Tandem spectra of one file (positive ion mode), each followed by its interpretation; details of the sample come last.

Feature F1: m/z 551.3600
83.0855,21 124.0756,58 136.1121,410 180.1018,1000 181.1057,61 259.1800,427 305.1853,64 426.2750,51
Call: Small ions: 136.1121 C9H14N+, 124.0756 C7H10NO+. Formula: undetermined. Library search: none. Retention 5.8 min.

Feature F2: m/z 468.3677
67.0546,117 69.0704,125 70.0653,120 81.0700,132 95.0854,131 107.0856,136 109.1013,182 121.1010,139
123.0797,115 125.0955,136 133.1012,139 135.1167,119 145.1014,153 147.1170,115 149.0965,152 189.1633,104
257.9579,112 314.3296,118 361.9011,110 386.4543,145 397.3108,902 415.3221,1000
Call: [M+NH4]+ of C27H46O5; a weak lead is trihydroxycholestanoic acid, CC(CCCC(C)C1CCC2C3C(O)CC4CC(O)CCC4(C)C3CC(O)C12C)C(=O)O or something close to it. (p = 0.58). Retention 5.8 min.
Fragment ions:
415.3221: C27H43O3+ (loss of 2 H2O + NH3)
397.3108: C27H41O2+ (loss of H9NO3)
189.1633: C14H21+
149.0965: C10H13O+
147.1170: C11H15+
145.1014: C11H13+
135.1167: C10H15+
133.1012: C10H13+
125.0955: C8H13O+
123.0797: C8H11O+
121.1010: C9H13+
109.1013: C8H13+
107.0856: C8H11+
95.0854: C7H11+
81.0700: C6H9+
69.0704: C5H9+
67.0546: C5H7+
Ranked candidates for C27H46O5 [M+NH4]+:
CCC1C(O)C2C(CC(O)C3(C)C(C(C)CC(C)C(=O)O)CCC23)C2(C)CCC(O)CC12 0.30
CCCC1C(O)C2C(CC(O)C3(C)C(C(C)CCC(=O)O)CCC23)C2(C)CCC(O)CC12 0.11
trihydroxycholestanoic acid, CC(CCCC(C)C1CCC2C3C(O)CC4CC(O)CCC4(C)C3CC(O)C12C)C(=O)O 0.09
1beta,3alpha,7alpha-trihydroxy-5beta-cholestan-26-oic acid, CC(CCCC(C)C1CCC2C3C(O)CC4CC(O)CC(O)C4(C)C3CCC12C)C(=O)O 0.09
CC(CC(C)C1CCC2C3C(O)C(C)C4(C)CC(O)CCC4(C)C3CC(O)C12C)C(=O)O 0.05
something else 0.36

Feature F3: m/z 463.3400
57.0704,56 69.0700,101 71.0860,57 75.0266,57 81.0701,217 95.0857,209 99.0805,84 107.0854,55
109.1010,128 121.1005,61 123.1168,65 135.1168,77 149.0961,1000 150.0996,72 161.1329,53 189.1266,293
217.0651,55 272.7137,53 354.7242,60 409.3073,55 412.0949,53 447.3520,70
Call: Small ions: 161.1329 C12H17+, 149.0961 C10H13O+, 135.1168 C10H15+, 123.1168 C9H15+, 121.1005 C9H13+, 109.1010 C8H13+, 107.0854 C8H11+, 99.0805 C6H11O+, 95.0857 C7H11+, 81.0701 C6H9+, 71.0860 C5H11+, 69.0700 C5H9+, 57.0704 C4H9+. Tentative formulas, best first: C28H47O5+, score 0.35. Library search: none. Retention 5.8 min.

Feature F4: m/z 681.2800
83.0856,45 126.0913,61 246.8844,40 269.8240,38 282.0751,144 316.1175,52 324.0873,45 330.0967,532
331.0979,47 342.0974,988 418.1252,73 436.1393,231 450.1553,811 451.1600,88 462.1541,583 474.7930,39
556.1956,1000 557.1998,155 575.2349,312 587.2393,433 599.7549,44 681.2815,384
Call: Best ion formula, uncertain: C39H41N2O9+. (p = 0.66). Retention 5.8 min.
Fragment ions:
681.2815: C39H41N2O9+ precursor
587.2393: C33H35N2O8+ (loss of C6H6O)
556.1956: C32H30NO8+
462.1541: C26H24NO7+
450.1553: C25H24NO7+
436.1393: C24H22NO7+
342.0974: C18H16NO6+
330.0967: C17H16NO6+
324.0873: C18H14NO5+
316.1175: C17H18NO5+
282.0751: C16H12NO4+
126.0913: C7H12NO+
83.0856: C6H11+

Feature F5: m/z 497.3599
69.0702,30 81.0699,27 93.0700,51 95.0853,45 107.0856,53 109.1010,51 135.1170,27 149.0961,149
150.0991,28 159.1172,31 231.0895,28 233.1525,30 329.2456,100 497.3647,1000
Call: Small ions: 159.1172 C12H15+, 149.0961 C10H13O+, 135.1170 C10H15+, 109.1010 C8H13+, 107.0856 C8H11+, 95.0853 C7H11+, 93.0700 C7H9+, 81.0699 C6H9+, 69.0702 C5H9+. Tentative formulas, best first: C30H50NaO4+, score 0.36. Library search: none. Retention 5.8 min.

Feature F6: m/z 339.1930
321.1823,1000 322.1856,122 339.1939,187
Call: Best ion formula, uncertain: C20H28NaO3+. (p = 0.64). Retention 5.8 min.
Fragment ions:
339.1939: C20H28NaO3+ precursor
321.1823: C20H26NaO2+ (loss of H2O)

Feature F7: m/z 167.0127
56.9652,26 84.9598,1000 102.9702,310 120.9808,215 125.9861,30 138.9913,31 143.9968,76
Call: Likely inorganic or metal-containing ion. (p = 0.80). Retention 5.8 min.

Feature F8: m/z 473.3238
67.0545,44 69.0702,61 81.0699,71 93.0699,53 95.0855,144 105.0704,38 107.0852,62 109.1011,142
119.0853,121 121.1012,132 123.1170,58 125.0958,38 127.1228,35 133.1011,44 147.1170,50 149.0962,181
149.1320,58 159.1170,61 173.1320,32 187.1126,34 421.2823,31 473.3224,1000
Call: [M+Na]+ of C27H46O5; best candidate, uncertain: trihydroxycholestanoic acid, CC(CCCC(C)C1CCC2C3C(O)CC4CC(O)CCC4(C)C3CC(O)C12C)C(=O)O. This ion alone may not settle the call. (p = 0.57). Retention 5.8 min.
Fragment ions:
473.3224: C27H46NaO5+ precursor
187.1126: C13H15O+
173.1320: C13H17+
159.1170: C12H15+
149.1320: C11H17+
149.0962: C10H13O+
147.1170: C11H15+
133.1011: C10H13+
125.0958: C8H13O+
123.1170: C9H15+
121.1012: C9H13+
119.0853: C9H11+
109.1011: C8H13+
107.0852: C8H11+
105.0704: C8H9+
95.0855: C7H11+
93.0699: C7H9+
81.0699: C6H9+
69.0702: C5H9+
67.0545: C5H7+

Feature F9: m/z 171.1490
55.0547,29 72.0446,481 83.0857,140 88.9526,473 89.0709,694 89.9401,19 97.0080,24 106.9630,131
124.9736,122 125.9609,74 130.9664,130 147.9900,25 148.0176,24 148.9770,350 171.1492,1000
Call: C9H19N2O+; most likely C9H18N2O as [M+H]+. No structure assigned. (p = 0.86). Retention 5.9 min.
Fragment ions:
171.1492: C9H19N2O+ precursor
89.0709: C3H9N2O+ (loss of C6H10)
83.0857: C6H11+ (loss of C3H8N2O)
72.0446: C3H6NO+ (loss of C6H13N)
55.0547: C4H7+
Ranked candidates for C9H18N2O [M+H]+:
3-Cyclohexyl-1,1-dimethylurea, CN(C)C(=O)NC1CCCCC1 0.31
1-Cyclohexyl-3-ethylurea, CCNC(=O)NC1CCCCC1 0.04
something else 0.65

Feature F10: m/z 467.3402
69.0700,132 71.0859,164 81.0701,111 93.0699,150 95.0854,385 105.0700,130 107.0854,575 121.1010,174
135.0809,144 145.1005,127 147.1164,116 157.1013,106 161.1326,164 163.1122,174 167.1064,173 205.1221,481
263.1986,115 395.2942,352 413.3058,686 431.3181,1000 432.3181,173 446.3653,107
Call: Mass differences fit 2 H2O to 431.3181. Small ions: 163.1122 C11H15O+, 161.1326 C12H17+, 157.1013 C12H13+, 147.1164 C11H15+, 145.1005 C11H13+, 135.0809 C9H11O+, 121.1010 C9H13+, 107.0854 C8H11+, 105.0700 C8H9+, 95.0854 C7H11+, 93.0699 C7H9+, 81.0701 C6H9+, 71.0859 C5H11+, 69.0700 C5H9+. Formula: undetermined. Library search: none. Retention 5.9 min.

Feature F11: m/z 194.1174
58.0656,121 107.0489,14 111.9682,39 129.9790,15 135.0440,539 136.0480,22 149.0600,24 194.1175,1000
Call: [M]+ of C11H16NO2; best candidate, uncertain: (4-carboxyphenyl)methyl-trimethylazanium, C[N+](C)(C)Cc1ccc(C(=O)O)cc1. (p = 0.58). Retention 5.9 min.
Fragment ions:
194.1175: C11H16NO2+ precursor
149.0600: C9H9O2+ (loss of C2H7N)
135.0440: C8H7O2+ (loss of C3H9N)
58.0656: C3H8N+
Ranked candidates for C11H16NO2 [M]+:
(4-carboxyphenyl)methyl-trimethylazanium, C[N+](C)(C)Cc1ccc(C(=O)O)cc1 0.58
(3-carboxyphenyl)methyl-trimethylazanium, C[N+](C)(C)Cc1cccc(C(=O)O)c1 0.06
something else 0.36

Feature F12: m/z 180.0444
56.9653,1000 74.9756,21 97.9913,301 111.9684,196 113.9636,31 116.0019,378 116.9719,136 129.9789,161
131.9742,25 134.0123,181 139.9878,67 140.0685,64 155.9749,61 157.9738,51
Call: Probably not a sample metabolite as such: calcium adduct ion, CaC6H10N3O+. (p = 0.52). Retention 5.9 min.

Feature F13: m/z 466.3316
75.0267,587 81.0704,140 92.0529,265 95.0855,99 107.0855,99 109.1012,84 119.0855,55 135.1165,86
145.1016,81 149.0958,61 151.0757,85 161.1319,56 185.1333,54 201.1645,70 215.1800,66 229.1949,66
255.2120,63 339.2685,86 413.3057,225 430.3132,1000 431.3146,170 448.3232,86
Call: C27H48NO3S+; most likely C27H47NO3S as [M+H]+. No structure assigned. Class: Steroids and steroid derivatives. (p = 0.81). Retention 5.9 min.
Fragment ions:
448.3232: C27H46NO2S+ (loss of H2O)
430.3132: C27H44NOS+ (loss of 2 H2O)
339.2685: C24H35O+
229.1949: C17H25+
215.1800: C16H23+
201.1645: C15H21+
185.1333: C14H17+
161.1319: C12H17+
151.0757: C9H11O2+
149.0958: C10H13O+
145.1016: C11H13+
135.1165: C10H15+
119.0855: C9H11+
109.1012: C8H13+
107.0855: C8H11+
95.0855: C7H11+
92.0529: C3H10NS+
81.0704: C6H9+
75.0267: C3H7S+
Ranked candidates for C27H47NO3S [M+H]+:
CSCCNC(=O)CCC(C)C1CCC2C3CCC4CC(O)CCC4(C)C3CC(O)C12C 0.16
CSCCNC(=O)CCC(C)C1CCC2C3C(O)CC4CC(O)CCC4(C)C3CCC12C 0.11
CSCCNC(=O)CCC(C)C1CCC2C3CC(O)C4CC(O)CCC4(C)C3CCC12C (in silico) 0.03
something else 0.70

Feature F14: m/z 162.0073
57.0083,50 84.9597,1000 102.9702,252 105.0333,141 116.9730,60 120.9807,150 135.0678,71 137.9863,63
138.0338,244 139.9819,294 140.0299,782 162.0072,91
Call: Likely inorganic or metal-containing ion. (p = 0.80). Retention 5.9 min.

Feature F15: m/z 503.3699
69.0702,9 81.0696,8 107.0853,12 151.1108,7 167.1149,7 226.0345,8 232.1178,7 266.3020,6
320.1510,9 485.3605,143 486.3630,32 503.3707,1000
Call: Best ion formula, uncertain: C29H52NaO5+. A better scan would help confirm this. (p = 0.69). Retention 5.9 min.
Fragment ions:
503.3707: C29H52NaO5+ precursor
485.3605: C29H50NaO4+ (loss of H2O)
151.1108: C10H15O+
107.0853: C8H11+
81.0696: C6H9+
69.0702: C5H9+

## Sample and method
Species: Rattus norvegicus
Instrument: maXis
Preparation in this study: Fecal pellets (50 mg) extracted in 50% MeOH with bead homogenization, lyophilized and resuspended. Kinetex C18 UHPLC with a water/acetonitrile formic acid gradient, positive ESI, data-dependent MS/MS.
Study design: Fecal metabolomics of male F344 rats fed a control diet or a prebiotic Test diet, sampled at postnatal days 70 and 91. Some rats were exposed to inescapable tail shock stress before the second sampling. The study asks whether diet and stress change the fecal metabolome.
Material: feces
Method: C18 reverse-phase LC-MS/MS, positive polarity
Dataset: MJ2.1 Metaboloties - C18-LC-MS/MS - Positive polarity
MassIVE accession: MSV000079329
